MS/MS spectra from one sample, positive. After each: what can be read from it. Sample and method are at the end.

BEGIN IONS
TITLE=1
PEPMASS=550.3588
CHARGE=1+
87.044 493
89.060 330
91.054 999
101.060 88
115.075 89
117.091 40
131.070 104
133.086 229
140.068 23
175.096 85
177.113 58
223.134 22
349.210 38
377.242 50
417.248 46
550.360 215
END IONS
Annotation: Ion formula probably C27H52NO10+. It comes off at 467 s.
Peaks:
  87.044: C4H7O2+
  89.060: C4H9O2+
  91.054: C7H7+
  101.060: C5H9O2+
  115.075: C6H11O2+
  117.091: C6H13O2+
  131.070: C6H11O3+
  133.086: C6H13O3+
  175.096: C8H15O4+
  177.113: C8H17O4+
  417.248: C21H37O8+ loss of C6H15NO2
  550.360: C27H52NO10+ (precursor)

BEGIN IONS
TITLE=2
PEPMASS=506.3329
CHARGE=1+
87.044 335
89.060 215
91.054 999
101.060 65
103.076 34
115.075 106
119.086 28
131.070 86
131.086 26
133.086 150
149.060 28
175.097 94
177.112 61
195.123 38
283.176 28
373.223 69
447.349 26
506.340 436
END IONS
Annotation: Tentative formulas, best first: C25H48NO9+, score 0.82. Assuming C25H48NO9+: assigned ions: 373.223 C19H33O7+, 177.112 C8H17O4+, 175.097 C8H15O4+, 133.086 C6H13O3+, 131.070 C6H11O3+, 115.075 C6H11O2+, 101.060 C5H9O2+, 91.054 C7H7+, 89.060 C4H9O2+, 87.044 C4H7O2+. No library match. It comes off at 465 s.

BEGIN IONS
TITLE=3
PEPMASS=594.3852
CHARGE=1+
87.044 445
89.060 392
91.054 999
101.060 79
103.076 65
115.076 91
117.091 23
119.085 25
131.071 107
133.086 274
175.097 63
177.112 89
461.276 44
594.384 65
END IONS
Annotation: Tentative formulas, best first: C29H56NO11+, score 0.69. If right, neutral C29H52O11, [M+NH4]+. Assuming C29H56NO11+: assigned ions: 461.276 C23H41O9+, 177.112 C8H17O4+, 175.097 C8H15O4+, 133.086 C6H13O3+, 131.071 C6H11O3+, 115.076 C6H11O2+, 103.076 C5H11O2+, 101.060 C5H9O2+, 91.054 C7H7+, 89.060 C4H9O2+, 87.044 C4H7O2+. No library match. It comes off at 471 s.

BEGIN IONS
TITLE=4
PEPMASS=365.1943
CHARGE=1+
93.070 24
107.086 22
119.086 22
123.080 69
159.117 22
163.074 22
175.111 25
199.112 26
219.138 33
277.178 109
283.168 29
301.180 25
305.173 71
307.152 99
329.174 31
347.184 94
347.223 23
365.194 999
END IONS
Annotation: Ion formula probably C18H30NaO6+. This scan alone may not settle the call. It comes off at 454 s.
Peaks:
  93.070: C7H9+
  107.086: C8H11+
  119.086: C9H11+
  123.080: C8H11O+
  159.117: C12H15+
  163.074: C8H12NaO2+
  199.112: C14H15O+ loss of C4H15NaO5
  219.138: C14H19O2+ loss of C4H11NaO4
  277.178: C15H26NaO3+ loss of C3H4O3
  305.173: C16H26NaO4+ loss of C2H4O2
  307.152: C15H24NaO5+ loss of C3H6O
  347.184: C18H28NaO5+ loss of H2O
  365.194: C18H30NaO6+ (precursor)

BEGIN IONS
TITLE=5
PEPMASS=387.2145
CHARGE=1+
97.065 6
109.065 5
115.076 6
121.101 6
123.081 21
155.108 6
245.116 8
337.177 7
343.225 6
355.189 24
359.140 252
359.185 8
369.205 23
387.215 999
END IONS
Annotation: Ion formula probably C21H32NaO5+. It comes off at 464 s.

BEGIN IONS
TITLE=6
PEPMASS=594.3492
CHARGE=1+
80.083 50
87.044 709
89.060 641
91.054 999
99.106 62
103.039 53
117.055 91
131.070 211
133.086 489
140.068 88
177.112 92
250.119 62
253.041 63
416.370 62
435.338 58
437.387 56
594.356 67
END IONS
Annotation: Ion C28H52NO12+, likely [M+NH4]+ of C28H48O12; structure open. It comes off at 454 s.
Possible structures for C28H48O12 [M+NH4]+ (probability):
  O=C(O)CCOCCOCCOCCOCCOCCOCCOCCOCCOCCOCc1ccccc1, p=0.19
  O=C(CCOCCOCCOCCOCCOCCOCCOCCOCCOCCO)OCc1ccccc1, p=0.15
  COC(=O)COCCOCCOCCOCCOCCOCCOCCOCCOCCOCc1ccccc1, p=0.04
  COC(=O)CCOCCOCCOCCOCCOCCOCCOCCOCC(O)COCc1ccccc1 (in silico), p=0.03
  something else, p=0.59
Peaks:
  87.044: C4H7O2+
  89.060: C4H9O2+
  91.054: C7H7+
  103.039: C4H7O3+
  117.055: C5H9O3+
  131.070: C6H11O3+
  133.086: C6H13O3+
  177.112: C8H17O4+
  594.356: C28H52NO12+ (precursor)

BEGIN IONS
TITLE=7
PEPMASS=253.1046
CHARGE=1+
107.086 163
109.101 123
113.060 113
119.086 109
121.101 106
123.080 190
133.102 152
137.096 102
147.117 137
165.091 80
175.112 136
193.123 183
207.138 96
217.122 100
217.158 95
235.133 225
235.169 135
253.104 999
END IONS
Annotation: Ion formula probably C11H18NaO5+. It comes off at 471 s.
Peaks:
  107.086: C8H11+ loss of C3H7NaO5
  109.101: C8H13+ loss of C3H5NaO5
  113.060: C6H9O2+ loss of C5H9NaO3
  119.086: C9H11+ loss of C2H7NaO5
  121.101: C9H13+ loss of C2H5NaO5
  123.080: C8H11O+ loss of C3H7NaO4
  133.102: C10H13+ loss of CH5NaO5
  137.096: C9H13O+ loss of C2H5NaO4
  165.091: C10H13O2+ loss of CH5NaO3
  253.104: C11H18NaO5+ (precursor)

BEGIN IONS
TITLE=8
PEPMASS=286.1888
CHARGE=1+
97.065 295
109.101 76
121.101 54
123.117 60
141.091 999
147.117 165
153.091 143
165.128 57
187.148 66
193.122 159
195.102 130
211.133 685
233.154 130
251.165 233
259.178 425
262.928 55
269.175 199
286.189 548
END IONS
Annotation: Losses from the precursor: HCN to 259.178. By mass alone: 165.128 C11H17O+, 147.117 C11H15+, 123.117 C9H15+, 121.101 C9H13+, 109.101 C8H13+, 97.065 C6H9O+. No formula scored well. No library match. It comes off at 478 s.

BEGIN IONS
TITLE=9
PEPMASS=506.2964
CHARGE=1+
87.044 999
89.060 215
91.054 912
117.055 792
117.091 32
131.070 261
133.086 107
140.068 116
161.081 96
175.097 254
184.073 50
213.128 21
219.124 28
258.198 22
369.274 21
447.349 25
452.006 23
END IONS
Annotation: Tentatively COC(=O)COCCOCCOCCOCCOCCOCCOCCOCc1ccccc1 or a related isomer (C24H40O10, [M+NH4]+). It comes off at 474 s.
Possible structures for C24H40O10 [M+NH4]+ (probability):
  COC(=O)COCCOCCOCCOCCOCCOCCOCCOCc1ccccc1, p=0.22
  O=C(CCOCCOCCOCCOCCOCCOCCOCCO)OCc1ccccc1, p=0.14
  O=C(O)CCOCCOCCOCCOCCOCCOCCOCCOCc1ccccc1, p=0.12
  something else, p=0.52
Peaks:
  87.044: C4H7O2+
  89.060: C4H9O2+
  91.054: C7H7+
  117.055: C5H9O3+
  131.070: C6H11O3+
  133.086: C6H13O3+
  161.081: C7H13O4+
  175.097: C8H15O4+

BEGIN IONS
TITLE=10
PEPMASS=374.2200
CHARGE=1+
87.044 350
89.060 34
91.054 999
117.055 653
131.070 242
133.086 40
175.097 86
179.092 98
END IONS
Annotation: By mass alone: 131.070 C6H11O3+, 117.055 C5H9O3+, 91.054 C7H7+, 87.044 C4H7O2+. No formula scored well. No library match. It comes off at 463 s.

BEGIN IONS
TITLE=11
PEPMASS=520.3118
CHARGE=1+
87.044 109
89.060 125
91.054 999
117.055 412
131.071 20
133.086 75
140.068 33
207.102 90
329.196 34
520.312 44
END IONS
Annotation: Ion C25H46NO10+, likely [M+NH4]+ of C25H42O10; structure open. It comes off at 475 s.
Possible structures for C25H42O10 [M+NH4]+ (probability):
  COC(=O)CCOCCOCCOCCOCCOCCOCCOCCOCc1ccccc1, p=0.14
  COCCOCCOCCOCCOCCOCCOCCOCCC(=O)OCc1ccccc1 (in silico), p=0.03
  something else, p=0.83
Peaks:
  87.044: C4H7O2+
  89.060: C4H9O2+
  91.054: C7H7+
  117.055: C5H9O3+
  133.086: C6H13O3+
  207.102: C12H15O3+
  520.312: C25H46NO10+ (precursor)

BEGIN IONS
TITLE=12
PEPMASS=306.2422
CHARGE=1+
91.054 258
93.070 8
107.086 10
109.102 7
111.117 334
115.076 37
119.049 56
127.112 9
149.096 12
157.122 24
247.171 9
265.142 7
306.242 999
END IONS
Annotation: Ion formula probably C19H32NO2+. It comes off at 468 s.
Peaks:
  91.054: C7H7+
  111.117: C8H15+ loss of C11H17NO2
  115.076: C6H11O2+ loss of C13H21N
  119.049: C8H7O+ loss of C11H25NO
  157.122: C9H17O2+ loss of C10H15N
  306.242: C19H32NO2+ (precursor)

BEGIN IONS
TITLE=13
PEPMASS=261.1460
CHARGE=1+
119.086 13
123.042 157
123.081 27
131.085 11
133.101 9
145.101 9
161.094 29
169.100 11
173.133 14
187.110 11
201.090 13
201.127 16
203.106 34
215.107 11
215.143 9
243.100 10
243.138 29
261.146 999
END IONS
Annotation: Ion C14H22NaO3+, likely [M+Na]+ of C14H22O3; structure open. It comes off at 471 s.
Peaks:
  119.086: C9H11+ loss of C5H11NaO3
  123.042: C5H8NaO2+ loss of C9H14O
  123.081: C8H11O+ loss of C6H11NaO2
  131.085: C10H11+ loss of C4H11NaO3
  133.101: C10H13+ loss of C4H9NaO3
  145.101: C11H13+ loss of C3H9NaO3
  161.094: C9H14NaO+ loss of C5H8O2
  169.100: C13H13+ loss of CH9NaO3
  173.133: C13H17+ loss of CH5NaO3
  187.110: C11H16NaO+ loss of C3H6O2
  201.127: C14H17O+ loss of H5NaO2
  261.146: C14H22NaO3+ (precursor)

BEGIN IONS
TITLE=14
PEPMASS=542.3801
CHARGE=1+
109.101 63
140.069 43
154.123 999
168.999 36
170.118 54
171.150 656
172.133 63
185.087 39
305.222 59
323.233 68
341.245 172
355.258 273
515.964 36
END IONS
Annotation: Ion formula probably C28H52N3O7+. It comes off at 460 s.
Peaks:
  109.101: C8H13+
  154.123: C9H16NO+
  170.118: C9H16NO2+
  171.150: C9H19N2O+
  172.133: C9H18NO2+
  305.222: C18H29N2O2+
  323.233: C18H31N2O3+
  341.245: C18H33N2O4+
  355.258: C19H35N2O4+ loss of C9H17NO3

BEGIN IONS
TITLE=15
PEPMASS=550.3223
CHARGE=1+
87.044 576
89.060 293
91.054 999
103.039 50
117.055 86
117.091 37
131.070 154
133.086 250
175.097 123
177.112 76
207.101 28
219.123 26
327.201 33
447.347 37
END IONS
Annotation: Tentatively COC(=O)COCCOCCOCCOCCOCCOCCOCCOCCOCc1ccccc1 or a related isomer (C26H44O11, [M+NH4]+). It comes off at 449 s.
Possible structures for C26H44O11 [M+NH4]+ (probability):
  COC(=O)COCCOCCOCCOCCOCCOCCOCCOCCOCc1ccccc1, p=0.12
  O=C(O)CCOCCOCCOCCOCCOCCOCCOCCOCCOCc1ccccc1, p=0.12
  O=C(CCOCCOCCOCCOCCOCCOCCOCCOCCO)OCc1ccccc1, p=0.06
  COC(=O)CCOCCOCCOCCOCCOCCOCCOCCOCOCc1ccccc1 (in silico), p=0.03
  something else, p=0.67
Peaks:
  87.044: C4H7O2+
  89.060: C4H9O2+
  91.054: C7H7+
  103.039: C4H7O3+
  117.055: C5H9O3+
  131.070: C6H11O3+
  133.086: C6H13O3+
  175.097: C8H15O4+
  177.112: C8H17O4+

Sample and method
Source: Pseudo-nitzschia multiseries
Instrument: Q-Exactive
Preparation in this study: Solid phase extraction (PPL) of water, eluted with methanol; reverse phase C18 LC-MS, Q Exactive, positive electrospray.
Study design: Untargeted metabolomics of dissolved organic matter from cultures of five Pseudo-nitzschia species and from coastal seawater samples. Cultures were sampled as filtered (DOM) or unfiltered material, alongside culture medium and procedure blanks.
Material: culture dissolved organic matter
Extract: filtered (DOM)
Dataset: Pseudonitzschia Metabolomes
Tags: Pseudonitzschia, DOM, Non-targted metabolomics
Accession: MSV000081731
